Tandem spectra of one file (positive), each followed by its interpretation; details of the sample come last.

{"id": "S1", "precursor": 204.1014, "mzs": [93.070,105.067,115.054,119.087,131.085,132.079,133.084,144.078,145.088,148.075,148.110,157.089,158.095,159.076,159.101,160.073,160.114,161.083,162.066,162.088,174.091,176.107,186.089,187.094,188.072,189.078,202.086,204.102], "intensities": [11,12,16,14,13,22,14,12,16,26,22,21,28,11,13,12,30,121,10,21,14,37,19,11,28,148,137,999], "ann": ["C7H9+","","C9H7+ (loss of C3H7NO2)","","C10H11+ (loss of C2H3NO2)","C9H10N+ (loss of C3H4O2)","","","C10H11N+•","C9H10NO+ (loss of C3H4O)","","","C11H12N+ (loss of CH2O2)","","","","","C10H11NO+•","","","","C11H14NO+ (loss of CO)","","","","C11H11NO2+•","","C12H14NO2+ precursor"]}
Result: Ion C12H14NO2+, likely [M+H]+ of C12H13NO2; structure open. tR 152 s.
Chance of each structure for C12H13NO2 [M+H]+: 7-(Dimethylamino)-4-methylcoumarin, Cc1cc(=O)oc2cc(N(C)C)ccc12 (0.27); 3,4,7-trimethylisoquinoline-6,8-diol, Cc1ncc2c(O)c(C)c(O)cc2c1C (0.04); other (0.69)

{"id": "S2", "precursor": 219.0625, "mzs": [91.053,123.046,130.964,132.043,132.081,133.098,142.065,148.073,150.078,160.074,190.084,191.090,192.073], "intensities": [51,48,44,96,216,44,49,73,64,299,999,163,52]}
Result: Composition C10H12NaO4+; not identified further. This ion alone may not settle the call. Much of the strong signal is not assigned to this ion. tR 154 s.

{"id": "S3", "precursor": 239.0910, "mzs": [79.053,91.054,103.054,105.068,115.053,123.043,125.023,133.063,139.038,141.054,151.075,161.059,164.046,167.033,179.070,180.073], "intensities": [28,22,47,165,38,35,22,94,29,22,67,45,32,40,999,102], "ann": ["","","C8H7+","C8H9+","","","","C9H9O+","","","C9H11O2+ (loss of C3H4O3)","C10H9O2+ (loss of C2H6O3)","","C8H7O4+ (loss of C4H8O)","C10H11O3+ (loss of C2H4O2)",""]}
Result: Ion C12H15O5+, likely [M+H]+ of C12H14O5; structure open. tR 170 s.

{"id": "S4", "precursor": 197.1160, "mzs": [99.043,129.069,137.081,138.067,151.074,152.082,153.090,154.090,156.968], "intensities": [46,55,43,300,999,453,331,67,39], "ann": ["C5H7O2+ (loss of C6H10O)","C10H9+ (loss of CH8O3)","","C8H10O2+•","C9H11O2+ (loss of C2H6O)","C9H12O2+•","C9H13O2+ (loss of C2H4O)","",""]}
Result: Ion formula probably C11H17O3+. tR 175 s.

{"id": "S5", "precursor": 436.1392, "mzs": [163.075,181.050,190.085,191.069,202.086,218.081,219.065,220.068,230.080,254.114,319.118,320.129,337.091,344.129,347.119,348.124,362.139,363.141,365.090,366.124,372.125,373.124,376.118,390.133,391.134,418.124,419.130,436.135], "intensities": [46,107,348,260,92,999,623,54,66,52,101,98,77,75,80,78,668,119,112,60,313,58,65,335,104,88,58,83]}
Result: Ion formula probably C24H22NO7+. tR 191 s.

{"id": "S6", "precursor": 449.2281, "mzs": [123.079,124.040,130.083,132.103,149.059,169.086,177.054,179.069,190.085,191.069,192.074,194.078,203.090,209.077,218.081,219.065,220.069,220.124,221.068,231.170,251.121,385.211,403.223,404.225,407.219,431.220,432.223,447.240], "intensities": [27,32,34,40,58,35,36,34,144,941,105,26,26,28,86,999,150,30,29,150,27,27,153,62,28,159,70,46], "ann": ["","","","","C9H9O2+","","","","C11H12NO2+","C11H11O3+","","","","","C12H12NO3+","C12H11O4+","","","","C11H23N2O3+","","","","","","","",""]}
Result: Ion formula probably C23H33N2O7+. tR 206 s.

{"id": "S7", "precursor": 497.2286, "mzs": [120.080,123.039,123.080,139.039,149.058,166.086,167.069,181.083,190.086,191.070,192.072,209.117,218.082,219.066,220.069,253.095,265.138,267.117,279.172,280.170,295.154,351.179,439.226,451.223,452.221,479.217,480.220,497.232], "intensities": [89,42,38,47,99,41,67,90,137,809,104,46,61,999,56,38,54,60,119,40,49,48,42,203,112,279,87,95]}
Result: Mass differences fit H2O to 479.217. Fragments with one fitting formula: 120.080 C8H10N+. No formula scored well. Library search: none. tR 224 s.

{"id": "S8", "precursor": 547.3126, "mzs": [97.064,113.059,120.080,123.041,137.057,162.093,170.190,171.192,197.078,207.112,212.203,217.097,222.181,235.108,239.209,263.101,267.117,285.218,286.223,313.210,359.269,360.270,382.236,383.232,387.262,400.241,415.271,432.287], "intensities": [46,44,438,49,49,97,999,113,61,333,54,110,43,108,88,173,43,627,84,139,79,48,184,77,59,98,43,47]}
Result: Fragments with one fitting formula: 170.190 C11H24N+, 120.080 C8H10N+. No formula scored well. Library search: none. tR 265 s.

{"id": "S9", "precursor": 575.3441, "mzs": [99.043,120.080,123.040,123.080,125.060,130.063,159.112,189.100,195.099,197.078,198.220,199.223,207.112,208.118,211.094,235.107,240.230,263.101,267.242,295.148,313.246,314.253,323.149,341.243,342.245,387.298,410.262,428.275], "intensities": [104,219,156,110,83,85,81,75,145,109,999,159,368,82,73,104,88,145,110,97,877,138,83,133,85,136,179,99], "ann": ["C5H7O2+","C8H10N+","","C8H11O+","C7H9O2+","C9H8N+","C7H15N2O2+","","","C8H11N3O3+•","C13H28N+","","C11H15N2O2+","","","C12H15N2O3+","","C13H15N2O4+","C16H31N2O+","","C17H33N2O3+","","","C21H31N3O+•","","C24H39N2O2+","C21H36N3O5+",""]}
Result: Ion C30H47N4O7+, likely [M+H]+ of C30H46N4O7; structure open. This scan alone may not settle the call. tR 291 s.

{"id": "S10", "precursor": 370.2945, "mzs": [60.046,69.068,70.072,83.085,88.038,91.054,93.069,95.047,95.085,97.100,105.068,106.048,107.052,107.084,109.100,111.081,121.063,121.100,123.040,123.080,135.115,149.135,177.161,181.082,195.094,209.079,237.112,352.287], "intensities": [67,76,50,76,122,106,123,63,178,150,107,999,54,104,195,90,54,329,177,189,150,64,52,69,56,144,127,136], "ann": ["","","","C6H11+","","C7H7+","C7H9+","","C7H11+","C7H13+","","C3H8NO3+","","C8H11+","C8H13+","C7H11O+","","C9H13+","","C8H11O+","C10H15+","","","","","","",""]}
Result: Composition C21H40NO4+; not identified further. Class: Carboxylic acids and derivatives. This scan alone may not settle the call. tR 336 s.

{"id": "S11", "precursor": 358.2951, "mzs": [60.044,85.102,88.039,95.083,97.064,97.101,99.042,106.049,106.076,107.053,109.060,109.100,111.043,113.062,123.042,123.082,123.113,137.096,149.132,165.096,175.109,209.080,225.072,271.115,283.117,327.102,340.287,356.288], "intensities": [44,65,117,130,91,52,40,999,58,49,49,200,83,80,72,79,91,87,47,49,45,45,56,55,55,43,77,66], "ann": ["C2H6NO+","C6H13+","C3H6NO2+","","C6H9O+","C7H13+","","C3H8NO3+","","","","C8H13+","C6H7O2+","","","","","C9H13O+","C11H17+","","","","","","","","",""]}
Result: Ion formula probably C20H40NO4+. This ion alone may not settle the call. tR 342 s.

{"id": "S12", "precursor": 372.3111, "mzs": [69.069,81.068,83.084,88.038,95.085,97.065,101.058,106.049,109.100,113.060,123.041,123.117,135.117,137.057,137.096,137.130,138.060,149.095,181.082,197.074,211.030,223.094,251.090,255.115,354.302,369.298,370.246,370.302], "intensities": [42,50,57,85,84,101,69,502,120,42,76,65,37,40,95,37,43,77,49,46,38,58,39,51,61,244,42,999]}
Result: Composition C21H42NO4+; not identified further. Much of the strong signal is not assigned to this ion. tR 363 s.

{"id": "S13", "precursor": 799.6772, "mzs": [88.040,106.048,107.053,123.041,137.054,179.106,181.082,184.070,195.099,197.077,209.077,211.095,225.074,237.113,239.091,253.103,255.120,283.114,293.132,295.299,323.148,325.160,367.173,382.333,385.184,400.343,401.345,425.207], "intensities": [51,999,48,139,89,60,75,41,76,120,52,59,47,47,60,56,40,43,44,84,46,48,44,73,47,465,89,43], "ann": ["","C3H8NO3+","","","","C11H15O2+","","","","","","C11H15O4+","C11H13O5+","","C12H15O5+","","C13H19O5+","","","C20H39O+","C17H23O6+","C12H25N2O8+","C19H27O7+","","C19H29O8+","C26H44N2O+•","",""]}
Result: Ion C46H91N2O8+, likely [2M+H]+ of C23H45NO4; structure open. This ion alone may not settle the call. tR 381 s.

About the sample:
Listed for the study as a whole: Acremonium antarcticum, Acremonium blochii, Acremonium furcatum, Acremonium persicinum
MS platform: impact HD
Preparation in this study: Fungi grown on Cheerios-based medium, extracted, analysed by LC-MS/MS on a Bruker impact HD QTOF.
Medium: Cheerios-based medium
Method: LC-MS/MS, Bruker impact HD
Project: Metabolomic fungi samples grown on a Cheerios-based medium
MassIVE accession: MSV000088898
